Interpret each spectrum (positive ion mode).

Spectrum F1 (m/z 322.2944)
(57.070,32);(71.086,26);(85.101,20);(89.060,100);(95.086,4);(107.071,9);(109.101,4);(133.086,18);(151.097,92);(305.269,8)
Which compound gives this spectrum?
Likely 2-[2-(2-undecoxyethoxy)ethoxy]ethanol, CCCCCCCCCCCOCCOCCOCCO or a close isomer (C17H36O4, [M+NH4]+). Retention 5.4 min.
Chance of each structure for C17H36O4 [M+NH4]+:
2-[2-(2-undecoxyethoxy)ethoxy]ethanol, CCCCCCCCCCCOCCOCCOCCO (0.72)
none of these (0.28)

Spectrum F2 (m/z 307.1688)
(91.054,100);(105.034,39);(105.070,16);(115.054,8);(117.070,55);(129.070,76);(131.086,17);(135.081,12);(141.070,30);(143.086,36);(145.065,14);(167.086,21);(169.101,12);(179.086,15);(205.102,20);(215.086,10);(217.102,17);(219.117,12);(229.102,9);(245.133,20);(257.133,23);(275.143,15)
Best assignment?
Ion C21H23O2+, likely [M+H]+ of C21H22O2; structure open. Retention 5.4 min.

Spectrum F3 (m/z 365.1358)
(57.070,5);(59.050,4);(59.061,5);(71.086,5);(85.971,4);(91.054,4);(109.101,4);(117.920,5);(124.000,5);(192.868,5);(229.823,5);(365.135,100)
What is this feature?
Best ion formula, uncertain: C20H22NaO5+. A better scan would help confirm this. Retention 5.3 min.

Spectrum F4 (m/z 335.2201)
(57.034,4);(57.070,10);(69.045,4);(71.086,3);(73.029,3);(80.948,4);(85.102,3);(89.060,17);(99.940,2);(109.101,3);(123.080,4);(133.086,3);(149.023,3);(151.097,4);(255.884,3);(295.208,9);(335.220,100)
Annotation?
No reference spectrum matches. Formula: undetermined. Low-mass fragments fit 109.101 C8H13+, 89.060 C4H9O2+, 69.045 C3H5N2+, 57.070 C4H9+, 57.034 C3H5O+. Often a marker: 89.060 (polyethylene glycol unit); isomers are possible. Retention 5.3 min.

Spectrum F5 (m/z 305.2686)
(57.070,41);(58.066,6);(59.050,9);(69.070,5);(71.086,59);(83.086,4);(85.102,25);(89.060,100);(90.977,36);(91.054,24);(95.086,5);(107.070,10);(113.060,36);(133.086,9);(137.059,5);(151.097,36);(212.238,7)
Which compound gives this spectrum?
Tentatively 2-[2-(2-undecoxyethoxy)ethoxy]ethanol, CCCCCCCCCCCOCCOCCOCCO or a related isomer (C17H36O4, [M+H]+). Class: Organooxygen compounds. Retention 5.4 min.
Chance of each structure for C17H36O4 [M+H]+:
2-[2-(2-undecoxyethoxy)ethoxy]ethanol, CCCCCCCCCCCOCCOCCOCCO (0.62)
none of these (0.38)

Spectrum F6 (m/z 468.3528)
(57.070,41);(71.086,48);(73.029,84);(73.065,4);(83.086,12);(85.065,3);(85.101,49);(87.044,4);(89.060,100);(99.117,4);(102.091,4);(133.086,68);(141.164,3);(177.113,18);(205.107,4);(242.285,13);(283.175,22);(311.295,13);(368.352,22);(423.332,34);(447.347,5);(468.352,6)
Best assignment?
Ion C23H50NO8+, likely [M+NH4]+ of C23H46O8; structure open. Retention 5.4 min.
Chance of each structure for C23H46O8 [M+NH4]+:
CCCCCCCCCCOCCOCCOCCOCCOCCOCCOC=O (in silico) (0.19)
none of these (0.81)

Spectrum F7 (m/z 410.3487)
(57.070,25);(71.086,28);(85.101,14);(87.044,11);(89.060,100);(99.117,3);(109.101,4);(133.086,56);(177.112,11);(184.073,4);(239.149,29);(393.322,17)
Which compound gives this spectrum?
Tentatively 2-[2-[2-[2-(2-undecoxyethoxy)ethoxy]ethoxy]ethoxy]ethanol, CCCCCCCCCCCOCCOCCOCCOCCOCCO or a related isomer (C21H44O6, [M+NH4]+). Class: Organooxygen compounds. Retention 5.4 min.
Chance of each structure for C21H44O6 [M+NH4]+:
2-[2-[2-[2-(2-undecoxyethoxy)ethoxy]ethoxy]ethoxy]ethanol, CCCCCCCCCCCOCCOCCOCCOCCOCCO (0.57)
CC(C)CCCCCCCCOCCOCCOCCOCCOCCO (0.06)
CCCCCCCC(C)CCOCCOCCOCCOCCOCCO (0.05)
CCC(C)CCCCCCCOCCOCCOCCOCCOCCO (0.05)
none of these (0.27)

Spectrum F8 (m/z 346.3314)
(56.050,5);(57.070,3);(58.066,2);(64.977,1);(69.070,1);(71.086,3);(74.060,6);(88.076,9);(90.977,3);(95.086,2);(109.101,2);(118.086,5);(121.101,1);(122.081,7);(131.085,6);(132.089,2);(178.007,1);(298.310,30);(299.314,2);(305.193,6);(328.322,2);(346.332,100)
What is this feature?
Tentatively N,N-bis(2-hydroxyethyl)hexadecan-1-amine oxide, CCCCCCCCCCCCCCCC[N+]([O-])(CCO)CCO or a related isomer (C20H43NO3, [M+H]+). Class: Organonitrogen compounds. Retention 5.3 min.
Chance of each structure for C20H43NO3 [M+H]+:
N,N-bis(2-hydroxyethyl)hexadecan-1-amine oxide, CCCCCCCCCCCCCCCC[N+]([O-])(CCO)CCO (0.59)
none of these (0.41)

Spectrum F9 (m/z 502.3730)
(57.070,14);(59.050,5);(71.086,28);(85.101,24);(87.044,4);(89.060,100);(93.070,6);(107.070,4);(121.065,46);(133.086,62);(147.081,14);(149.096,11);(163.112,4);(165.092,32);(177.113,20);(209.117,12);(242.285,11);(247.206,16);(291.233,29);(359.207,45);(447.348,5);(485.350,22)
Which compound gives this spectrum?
Tentatively CCCCCCCCCc1ccc(OCCOCCOCCOCCOCCOCCO)cc1 or a related isomer (C27H48O7, [M+NH4]+). Class: Benzene and substituted derivatives. Retention 5.4 min.
Chance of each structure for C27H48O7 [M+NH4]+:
CCCCCCC(C)(C)c1ccc(OCCOCCOCCOCCOCCOCCO)cc1 (0.21)
CCCCCCCCCc1ccc(OCCOCCOCCOCCOCCOCCO)cc1 (0.14)
none of these (0.65)

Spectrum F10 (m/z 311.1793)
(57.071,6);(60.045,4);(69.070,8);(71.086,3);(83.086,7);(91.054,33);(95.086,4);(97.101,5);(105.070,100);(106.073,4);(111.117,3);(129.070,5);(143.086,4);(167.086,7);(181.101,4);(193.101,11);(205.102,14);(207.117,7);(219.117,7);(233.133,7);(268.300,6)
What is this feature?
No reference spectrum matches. Candidate ion formulas, none certain: C24H23+, score 0.61; C16H27N2O2S+, score 0.17. Low-mass fragments fit 105.070 C8H9+, 91.054 C7H7+, 83.086 C6H11+, 69.070 C5H9+, 57.071 C4H9+. Often a marker: 91.054 (benzyl or tropylium); isomers are possible. Retention 5.4 min.

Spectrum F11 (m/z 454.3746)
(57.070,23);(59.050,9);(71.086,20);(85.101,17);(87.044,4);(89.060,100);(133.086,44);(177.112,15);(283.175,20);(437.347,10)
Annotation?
Tentatively CCCCCCCCCCCOCCOCCOCCOCCOCCOCCO or a related isomer (C23H48O7, [M+NH4]+). Class: Organooxygen compounds. Retention 5.4 min.
Chance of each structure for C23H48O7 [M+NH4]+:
CCCCCCCCCCCOCCOCCOCCOCCOCCOCCO (0.67)
none of these (0.33)

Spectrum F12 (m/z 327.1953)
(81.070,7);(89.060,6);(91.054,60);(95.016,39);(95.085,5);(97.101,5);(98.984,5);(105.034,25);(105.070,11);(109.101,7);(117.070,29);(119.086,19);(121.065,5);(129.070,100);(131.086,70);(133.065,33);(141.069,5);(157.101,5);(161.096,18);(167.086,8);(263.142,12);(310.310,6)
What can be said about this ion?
Best ion formula, uncertain: C21H27O3+. A better scan would help confirm this. Retention 5.4 min.
Chance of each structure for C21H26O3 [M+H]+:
Moxestrol, C#CC1(O)CCC2C3CCc4cc(O)ccc4C3C(OC)CC21C (0.30)
none of these (0.70)

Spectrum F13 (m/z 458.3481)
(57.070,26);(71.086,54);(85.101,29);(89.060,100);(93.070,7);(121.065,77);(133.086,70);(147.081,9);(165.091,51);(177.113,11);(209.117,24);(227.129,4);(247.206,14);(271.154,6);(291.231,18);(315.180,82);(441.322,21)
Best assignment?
Tentatively CCCCCCCCCc1ccc(OCCOCCOCCOCCOCCO)cc1 or a related isomer (C25H44O6, [M+NH4]+). Class: Benzene and substituted derivatives. Retention 5.4 min.
Chance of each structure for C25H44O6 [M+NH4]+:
CCCCCCC(C)(C)c1ccc(OCCOCCOCCOCCOCCO)cc1 (0.28)
CCCCCCCCCc1ccc(OCCOCCOCCOCCOCCO)cc1 (0.14)
none of these (0.58)

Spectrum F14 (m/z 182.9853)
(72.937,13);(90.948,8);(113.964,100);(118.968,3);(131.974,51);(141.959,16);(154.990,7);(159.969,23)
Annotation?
Reads as inorganic or metal-containing ion. Retention 5.3 min.

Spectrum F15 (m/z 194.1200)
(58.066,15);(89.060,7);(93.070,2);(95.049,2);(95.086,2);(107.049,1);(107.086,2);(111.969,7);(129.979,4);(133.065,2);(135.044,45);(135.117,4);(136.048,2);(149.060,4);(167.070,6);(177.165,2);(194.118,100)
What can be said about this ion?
Ion C11H16NO2+, likely [M+H]+ of C11H15NO2; structure open. Retention 5.3 min.
Chance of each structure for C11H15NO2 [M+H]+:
Butyl 4-aminobenzoate, CCCCOC(=O)c1ccc(N)cc1 (0.26)
pentyl pyridine-4-carboxylate, CCCCCOC(=O)c1ccncc1 (0.04)
none of these (0.70)

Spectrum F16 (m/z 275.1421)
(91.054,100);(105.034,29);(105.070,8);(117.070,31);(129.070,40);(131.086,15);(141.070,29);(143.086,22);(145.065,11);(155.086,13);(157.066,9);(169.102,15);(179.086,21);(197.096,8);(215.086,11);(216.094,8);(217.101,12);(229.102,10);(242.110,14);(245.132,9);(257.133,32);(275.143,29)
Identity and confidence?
Ion C20H19O+, likely [M+H]+ of C20H18O; structure open. Retention 5.4 min.

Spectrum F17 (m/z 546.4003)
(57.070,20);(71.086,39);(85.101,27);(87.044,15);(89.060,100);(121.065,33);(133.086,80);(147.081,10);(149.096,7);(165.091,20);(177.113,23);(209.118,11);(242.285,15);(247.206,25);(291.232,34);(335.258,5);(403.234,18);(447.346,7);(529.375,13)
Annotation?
Tentatively CCCCCCCCCc1ccc(OCCOCCOCCOCCOCCOCCOCCO)cc1 or a related isomer (C29H52O8, [M+NH4]+). Class: Benzene and substituted derivatives. Retention 5.4 min.
Chance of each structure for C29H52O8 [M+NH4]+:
CCCCCCCCCc1ccc(OCCOCCOCCOCCOCCOCCOCCO)cc1 (0.22)
CCCCCCC(C)(C)c1ccc(OCCOCCOCCOCCOCCOCCOCCO)cc1 (0.18)
none of these (0.60)

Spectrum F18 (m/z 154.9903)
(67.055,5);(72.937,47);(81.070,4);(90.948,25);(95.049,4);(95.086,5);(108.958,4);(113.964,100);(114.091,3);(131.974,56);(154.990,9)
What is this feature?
Reads as inorganic or metal-containing ion. Retention 5.3 min.

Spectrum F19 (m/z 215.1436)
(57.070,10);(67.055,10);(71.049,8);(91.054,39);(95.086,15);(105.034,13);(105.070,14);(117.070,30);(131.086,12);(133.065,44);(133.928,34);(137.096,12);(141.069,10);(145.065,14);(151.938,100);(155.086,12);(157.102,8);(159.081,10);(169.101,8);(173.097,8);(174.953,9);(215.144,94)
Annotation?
Best ion formula, uncertain: C15H19O+. Retention 5.3 min.

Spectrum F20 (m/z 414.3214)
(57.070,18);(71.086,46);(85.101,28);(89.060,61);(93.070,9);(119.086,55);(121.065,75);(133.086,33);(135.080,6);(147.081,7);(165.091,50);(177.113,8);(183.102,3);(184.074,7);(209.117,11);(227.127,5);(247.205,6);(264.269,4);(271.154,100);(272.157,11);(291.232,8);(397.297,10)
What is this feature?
Tentatively nonoxynol 4, CCCCCCCCCc1ccc(OCCOCCOCCOCCO)cc1 or a related isomer (C23H40O5, [M+NH4]+). Retention 5.4 min.
Chance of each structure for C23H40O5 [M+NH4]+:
CCCCCCC(C)(C)c1ccc(OCCOCCOCCOCCO)cc1 (0.30)
nonoxynol 4, CCCCCCCCCc1ccc(OCCOCCOCCOCCO)cc1 (0.19)
none of these (0.51)

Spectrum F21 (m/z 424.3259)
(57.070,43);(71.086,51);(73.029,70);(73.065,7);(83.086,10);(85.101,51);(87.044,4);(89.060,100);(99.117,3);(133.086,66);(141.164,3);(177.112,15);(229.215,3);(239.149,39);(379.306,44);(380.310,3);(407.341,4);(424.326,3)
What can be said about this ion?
Ion C21H46NO7+, likely [M+NH4]+ of C21H42O7; structure open. Class: Carboxylic acids and derivatives. Retention 5.4 min.
Chance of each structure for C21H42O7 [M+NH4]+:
CCCCCCCCCCOCCOCCOCCOCCOCCOC=O (in silico) (0.17)
none of these (0.83)

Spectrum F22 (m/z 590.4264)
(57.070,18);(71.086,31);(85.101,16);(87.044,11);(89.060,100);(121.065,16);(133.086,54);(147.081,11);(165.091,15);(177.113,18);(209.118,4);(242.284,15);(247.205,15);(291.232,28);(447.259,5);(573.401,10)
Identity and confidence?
Tentatively CCCCCCCCCc1ccc(OCCOCCOCCOCCOCCOCCOCCOCCO)cc1 or a related isomer (C31H56O9, [M+NH4]+). Class: Phenol ethers. Retention 5.4 min.
Chance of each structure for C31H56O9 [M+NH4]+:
CCCCCCCCCc1ccc(OCCOCCOCCOCCOCCOCCOCCOCCO)cc1 (0.42)
CCCCCCC(C)(C)c1ccc(OCCOCCOCCOCCOCCOCCOCCOCCO)cc1 (0.07)
CCC(C)CCC(CC)c1ccc(OCCOCCOCCOCCOCCOCCOCCOCCO)cc1 (0.03)
none of these (0.48)

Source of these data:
Instrument: Q Exactive
Run type: blank
Method: C18 positive ESI, Q Exactive
Project: Amerindians UrbanizationGradient
